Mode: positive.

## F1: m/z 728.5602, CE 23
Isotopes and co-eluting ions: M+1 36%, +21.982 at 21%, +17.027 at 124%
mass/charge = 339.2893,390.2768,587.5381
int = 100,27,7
A weak lead: PE O-36:3, C41H78NO7P, [M+H]+. Elutes at 470 s.
Fragment ions: 587.5381 = C39H71O3+; 390.2768 = C20H41NO4P+; 339.2893 = C21H39O3+

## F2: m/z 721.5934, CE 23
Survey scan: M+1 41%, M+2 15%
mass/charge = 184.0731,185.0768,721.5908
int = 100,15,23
Likely the lipid PC O-32:0 (C40H82NO7P, [M+H]+). The selected precursor is its M+1 isotope peak. Elutes at 465 s.

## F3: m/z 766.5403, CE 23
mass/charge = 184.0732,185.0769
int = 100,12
The ion is C43H77NO8P+. Likely class: Glycerophospholipids. A better scan would help confirm this. The spectrum may be mixed. Elutes at 454 s.
Fragment ions: 184.0732 = C5H15NO4P+

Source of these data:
Source: Homo sapiens
Instrument: Thermo Orbitrap Exploris 240
Study design: Human fibroblasts were infected with HCMV or mock-infected and fed a deuterium-labeled LPC(17:0) tracer or ethanol vehicle. Lipids were extracted at 24, 48 and 72 hours post infection to measure PC synthesis via the Lands cycle.
Treatment: HCMV infection (TB40/E-GFP)
Time: 24 hours post infection
Material: cultured fibroblast cells
Strain: HFF-hTERT fibroblasts
Data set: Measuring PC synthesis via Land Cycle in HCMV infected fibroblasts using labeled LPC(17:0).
